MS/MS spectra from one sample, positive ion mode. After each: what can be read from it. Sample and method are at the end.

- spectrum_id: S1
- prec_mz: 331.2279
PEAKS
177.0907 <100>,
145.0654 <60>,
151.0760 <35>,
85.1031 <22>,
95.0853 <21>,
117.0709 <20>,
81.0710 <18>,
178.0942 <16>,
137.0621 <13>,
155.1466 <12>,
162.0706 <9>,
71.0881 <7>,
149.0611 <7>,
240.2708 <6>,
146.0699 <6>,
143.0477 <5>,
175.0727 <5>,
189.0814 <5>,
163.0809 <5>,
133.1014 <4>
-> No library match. Candidate ion formulas, none certain: C21H31O3+ 0.77. If C21H31O3+: fragments: 177.0907 C11H13O2+, 151.0760 C9H11O2+, 149.0611 C9H9O2+, 145.0654 C10H9O+, 133.1014 C10H13+, 117.0709 C9H9+, 95.0853 C7H11+, 81.0710 C6H9+. Observed at 7.6 min.

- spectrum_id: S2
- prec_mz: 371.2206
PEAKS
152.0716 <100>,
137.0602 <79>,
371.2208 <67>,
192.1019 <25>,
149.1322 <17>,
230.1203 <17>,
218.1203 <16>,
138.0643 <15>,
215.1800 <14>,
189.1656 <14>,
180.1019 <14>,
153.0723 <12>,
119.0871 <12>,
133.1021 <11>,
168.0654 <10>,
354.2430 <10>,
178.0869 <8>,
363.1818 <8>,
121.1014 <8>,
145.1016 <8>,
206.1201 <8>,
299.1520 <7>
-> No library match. No confident formula. Low-mass fragments fit 152.0716 C8H10NO2+, 149.1322 C11H17+, 145.1016 C11H13+, 133.1021 C10H13+, 121.1014 C9H13+. Observed at 7.6 min.

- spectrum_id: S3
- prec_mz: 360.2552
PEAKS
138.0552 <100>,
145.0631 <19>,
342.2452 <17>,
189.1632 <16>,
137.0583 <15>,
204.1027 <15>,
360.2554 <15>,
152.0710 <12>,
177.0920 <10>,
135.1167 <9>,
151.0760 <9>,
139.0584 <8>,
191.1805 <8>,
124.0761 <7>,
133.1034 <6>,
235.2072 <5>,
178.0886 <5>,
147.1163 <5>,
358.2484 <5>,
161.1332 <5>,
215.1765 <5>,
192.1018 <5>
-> Ion formula probably C22H34NO3+. Observed at 7.6 min.
Fragment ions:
m/z 124.0761 C7H10NO+
m/z 135.1167 C10H15+
m/z 138.0552 C7H8NO2+
m/z 147.1163 C11H15+
m/z 151.0760 C9H11O2+
m/z 152.0710 C8H10NO2+
m/z 161.1332 C12H17+ loss of C10H17NO3
m/z 177.0920 C11H13O2+ loss of C11H21NO
m/z 191.1805 C14H23+ loss of C8H11NO3
m/z 192.1018 C11H14NO2+ loss of C11H20O
m/z 204.1027 C12H14NO2+ loss of C10H20O
m/z 235.2072 C16H27O+ loss of C6H7NO2
m/z 342.2452 C22H32NO2+ loss of H2O

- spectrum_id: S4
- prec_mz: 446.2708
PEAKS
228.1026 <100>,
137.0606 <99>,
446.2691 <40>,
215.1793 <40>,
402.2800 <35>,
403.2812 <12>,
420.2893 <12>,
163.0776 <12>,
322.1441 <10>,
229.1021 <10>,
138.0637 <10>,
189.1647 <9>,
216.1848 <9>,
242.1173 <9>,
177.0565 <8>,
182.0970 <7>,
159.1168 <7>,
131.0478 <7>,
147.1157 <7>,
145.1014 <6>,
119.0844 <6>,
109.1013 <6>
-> Ion formula probably C29H36NO3+. Observed at 7.6 min.
Fragment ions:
m/z 109.1013 C8H13+
m/z 145.1014 C11H13+
m/z 159.1168 C12H15+
m/z 182.0970 C13H12N+
m/z 189.1647 C14H21+
m/z 215.1793 C16H23+
m/z 228.1026 C14H14NO2+
m/z 229.1021 C18H13+
m/z 242.1173 C15H16NO2+
m/z 322.1441 C20H20NO3+ loss of C9H16
m/z 402.2800 C28H36NO+ loss of CO2
m/z 446.2691 precursor

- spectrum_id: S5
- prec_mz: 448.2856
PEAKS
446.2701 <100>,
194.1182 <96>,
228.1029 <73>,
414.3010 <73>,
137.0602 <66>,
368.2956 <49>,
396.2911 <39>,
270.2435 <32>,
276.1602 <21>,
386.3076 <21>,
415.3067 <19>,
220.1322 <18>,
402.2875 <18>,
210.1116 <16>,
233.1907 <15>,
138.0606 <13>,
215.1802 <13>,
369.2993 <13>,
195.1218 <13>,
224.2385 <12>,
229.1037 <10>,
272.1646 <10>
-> Ion formula probably C29H38NO3+. This ion alone may not settle the call. Observed at 7.7 min.

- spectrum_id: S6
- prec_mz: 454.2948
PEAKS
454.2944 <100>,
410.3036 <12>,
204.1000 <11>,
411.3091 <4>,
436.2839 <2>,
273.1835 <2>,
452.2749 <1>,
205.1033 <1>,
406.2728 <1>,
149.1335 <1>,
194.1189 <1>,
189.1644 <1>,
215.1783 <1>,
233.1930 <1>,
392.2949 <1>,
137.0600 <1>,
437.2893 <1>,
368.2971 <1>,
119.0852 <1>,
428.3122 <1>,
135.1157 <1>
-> C26H41NNaO4+; most likely C26H41NO4 as [M+Na]+. No structure assigned. Observed at 7.7 min.
Fragment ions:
m/z 119.0852 C9H11+
m/z 149.1335 C11H17+
m/z 189.1644 C14H21+
m/z 194.1189 C11H16NO2+
m/z 204.1000 C10H15NNaO2+
m/z 273.1835 C16H26NaO2+ loss of C10H15NO2
m/z 368.2971 C25H38NO+ loss of CH3NaO3
m/z 392.2949 C25H39NNaO+ loss of CH2O3
m/z 406.2728 C25H37NNaO2+ loss of CH4O2
m/z 410.3036 C25H41NNaO2+ loss of CO2
m/z 436.2839 C26H39NNaO3+ loss of H2O
m/z 454.2944 precursor

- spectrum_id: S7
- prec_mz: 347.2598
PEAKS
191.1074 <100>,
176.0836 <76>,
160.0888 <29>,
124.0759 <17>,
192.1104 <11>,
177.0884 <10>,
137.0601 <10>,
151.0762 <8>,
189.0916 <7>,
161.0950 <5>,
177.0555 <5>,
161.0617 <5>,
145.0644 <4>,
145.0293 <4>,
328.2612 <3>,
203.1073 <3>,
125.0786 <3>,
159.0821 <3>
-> [M+H-H2O]+ of C22H36O4; a weak lead is Methyl-10-gingerol, CCCCCCCCCC(O)CC(=O)CCc1ccc(OC)c(OC)c1 or something close to it. Observed at 7.7 min.
Ranked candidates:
0.40 Methyl-10-gingerol, CCCCCCCCCC(O)CC(=O)CCc1ccc(OC)c(OC)c1 as [M+H-H2O]+
0.03 1-(3,4-dimethoxyphenyl)tetradec-4-en-6-one, CCCCCCCCC(=O)C=CCCCc1ccc(OC)c(OC)c1 as [M+H]+
0.57 something else
Fragment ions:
m/z 151.0762 C9H11O2+ loss of C13H24O
m/z 160.0888 C11H12O+•
m/z 176.0836 C11H12O2+•
m/z 177.0555 C10H9O3+ loss of C12H26
m/z 189.0916 C12H13O2+ loss of C10H22O
m/z 191.1074 C12H15O2+ loss of C10H20O

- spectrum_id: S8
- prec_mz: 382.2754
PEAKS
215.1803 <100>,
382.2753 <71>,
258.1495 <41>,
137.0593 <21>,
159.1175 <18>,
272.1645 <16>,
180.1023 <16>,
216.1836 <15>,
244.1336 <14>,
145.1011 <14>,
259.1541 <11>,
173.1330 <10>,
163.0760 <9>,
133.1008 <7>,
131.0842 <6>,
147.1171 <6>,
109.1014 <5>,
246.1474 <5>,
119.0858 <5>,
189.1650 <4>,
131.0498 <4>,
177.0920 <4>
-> Ion formula probably C25H36NO2+. Observed at 7.8 min.
Fragment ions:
m/z 109.1014 C8H13+
m/z 119.0858 C9H11+
m/z 131.0498 C9H7O+
m/z 133.1008 C10H13+
m/z 145.1011 C11H13+
m/z 147.1171 C11H15+
m/z 159.1175 C12H15+
m/z 163.0760 C10H11O2+
m/z 173.1330 C13H17+
m/z 180.1023 C10H14NO2+
m/z 189.1650 C14H21+ loss of C11H15NO2
m/z 215.1803 C16H23+ loss of C9H13NO2
m/z 244.1336 C15H18NO2+ loss of C10H18
m/z 258.1495 C16H20NO2+ loss of C9H16
m/z 272.1645 C17H22NO2+ loss of C8H14
m/z 382.2753 precursor

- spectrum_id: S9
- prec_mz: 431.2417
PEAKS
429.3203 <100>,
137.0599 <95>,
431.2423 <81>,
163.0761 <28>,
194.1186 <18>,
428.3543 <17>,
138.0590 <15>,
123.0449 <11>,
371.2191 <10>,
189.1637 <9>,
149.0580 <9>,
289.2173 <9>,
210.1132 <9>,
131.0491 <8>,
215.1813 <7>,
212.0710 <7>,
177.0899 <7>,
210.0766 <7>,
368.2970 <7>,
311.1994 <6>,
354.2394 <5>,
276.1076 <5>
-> The ion is C23H36NaO6+. Observed at 7.8 min.

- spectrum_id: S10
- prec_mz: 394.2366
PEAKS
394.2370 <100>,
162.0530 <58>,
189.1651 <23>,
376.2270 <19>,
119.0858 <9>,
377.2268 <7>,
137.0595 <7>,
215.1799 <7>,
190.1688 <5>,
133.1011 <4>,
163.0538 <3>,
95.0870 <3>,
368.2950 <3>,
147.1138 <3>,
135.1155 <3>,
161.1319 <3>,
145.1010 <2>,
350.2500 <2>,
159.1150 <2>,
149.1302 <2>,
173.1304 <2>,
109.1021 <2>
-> C23H33NNaO3+; most likely C23H33NO3 as [M+Na]+. No structure assigned. This ion alone may not settle the call. Observed at 7.8 min.
Fragment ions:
m/z 119.0858 C9H11+
m/z 133.1011 C10H13+
m/z 162.0530 C7H9NNaO2+
m/z 189.1651 C14H21+
m/z 215.1799 C16H23+ loss of C7H10NNaO3
m/z 376.2270 C23H31NNaO2+ loss of H2O
m/z 394.2370 precursor

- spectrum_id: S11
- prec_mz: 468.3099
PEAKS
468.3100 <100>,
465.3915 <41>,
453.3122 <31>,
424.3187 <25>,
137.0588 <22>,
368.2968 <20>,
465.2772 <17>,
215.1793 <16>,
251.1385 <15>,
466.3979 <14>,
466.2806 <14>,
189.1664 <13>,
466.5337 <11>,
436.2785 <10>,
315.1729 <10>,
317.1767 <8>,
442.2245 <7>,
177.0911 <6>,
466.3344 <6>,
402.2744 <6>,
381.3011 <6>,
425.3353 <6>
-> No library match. No confident formula. Neutral losses: CO2 to 424.3187. Observed at 7.8 min.

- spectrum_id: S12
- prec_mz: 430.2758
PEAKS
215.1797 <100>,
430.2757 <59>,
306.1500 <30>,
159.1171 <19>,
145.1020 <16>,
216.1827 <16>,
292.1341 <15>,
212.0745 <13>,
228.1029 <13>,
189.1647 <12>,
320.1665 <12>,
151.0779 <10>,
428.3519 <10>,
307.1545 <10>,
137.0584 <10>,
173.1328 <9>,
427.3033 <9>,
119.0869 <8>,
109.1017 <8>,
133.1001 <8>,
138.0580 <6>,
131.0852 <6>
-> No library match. No confident formula. Low-mass fragments fit 173.1328 C13H17+, 159.1171 C12H15+, 145.1020 C11H13+, 131.0852 C10H11+, 109.1017 C8H13+. Observed at 7.9 min.

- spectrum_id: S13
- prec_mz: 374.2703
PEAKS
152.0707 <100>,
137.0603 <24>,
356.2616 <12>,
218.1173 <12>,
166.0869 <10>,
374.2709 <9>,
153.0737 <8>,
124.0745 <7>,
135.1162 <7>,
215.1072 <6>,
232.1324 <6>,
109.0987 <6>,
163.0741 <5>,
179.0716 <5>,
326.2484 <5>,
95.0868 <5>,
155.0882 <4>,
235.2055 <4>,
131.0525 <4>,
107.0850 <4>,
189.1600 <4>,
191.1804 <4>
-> C23H36NO3+; most likely C23H35NO3 as [M+H]+. No structure assigned. Observed at 7.9 min.
Fragment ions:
m/z 107.0850 C8H11+
m/z 152.0707 C8H10NO2+
m/z 166.0869 C9H12NO2+
m/z 179.0716 C10H11O3+ loss of C13H25N
m/z 215.1072 C14H15O2+ loss of C9H21NO
m/z 218.1173 C13H16NO2+ loss of C10H20O
m/z 235.2055 C16H27O+ loss of C7H9NO2
m/z 326.2484 C22H32NO+ loss of CH4O2
m/z 374.2709 precursor

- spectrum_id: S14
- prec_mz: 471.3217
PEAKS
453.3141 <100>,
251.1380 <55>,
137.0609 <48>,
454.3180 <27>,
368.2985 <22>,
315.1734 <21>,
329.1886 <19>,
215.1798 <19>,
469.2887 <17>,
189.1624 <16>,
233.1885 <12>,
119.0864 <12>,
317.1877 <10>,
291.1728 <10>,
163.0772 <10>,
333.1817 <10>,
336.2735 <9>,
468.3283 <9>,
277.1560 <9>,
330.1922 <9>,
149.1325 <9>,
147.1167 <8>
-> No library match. No confident formula. Low-mass fragments fit 149.1325 C11H17+, 147.1167 C11H15+, 119.0864 C9H11+. Observed at 7.9 min.

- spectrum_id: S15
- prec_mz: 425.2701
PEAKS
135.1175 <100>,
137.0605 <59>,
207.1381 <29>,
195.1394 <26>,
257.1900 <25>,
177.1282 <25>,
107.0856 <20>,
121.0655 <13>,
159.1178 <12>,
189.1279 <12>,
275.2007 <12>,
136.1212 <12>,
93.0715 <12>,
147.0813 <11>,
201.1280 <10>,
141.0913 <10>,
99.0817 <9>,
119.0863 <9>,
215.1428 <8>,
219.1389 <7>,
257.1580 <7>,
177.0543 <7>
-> C27H37O4+; most likely C27H36O4 as [M+H]+. No structure assigned. Observed at 8.0 min.
Fragment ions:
m/z 107.0856 C8H11+
m/z 119.0863 C9H11+
m/z 121.0655 C8H9O+
m/z 135.1175 C10H15+
m/z 141.0913 C8H13O2+
m/z 147.0813 C10H11O+
m/z 159.1178 C12H15+
m/z 177.0543 C10H9O3+
m/z 177.1282 C12H17O+
m/z 189.1279 C13H17O+
m/z 195.1394 C12H19O2+
m/z 201.1280 C14H17O+
m/z 207.1381 C13H19O2+
m/z 215.1428 C15H19O+
m/z 219.1389 C14H19O2+
m/z 257.1900 C18H25O+ loss of C9H12O3
m/z 275.2007 C18H27O2+ loss of C9H10O2

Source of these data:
Source given for the study: food metagenome
Instrument: maXis
Preparation in this study: Standard ethanol extraction; C18 reversed-phase UHPLC; Bruker maXis Impact Q-TOF, positive polarity LC-MS/MS.
Study design: Untargeted metabolomics survey of many fruits, vegetables and herbs as part of the Global FoodOmics project. Each food item is extracted with ethanol and profiled by LC-MS/MS, with solvent blanks between samples.
Method: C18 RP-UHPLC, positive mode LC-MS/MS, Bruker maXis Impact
Extract: ethanol
Material: raw ginger
Project: GFOP - Food - Plate2 fruit vegetable
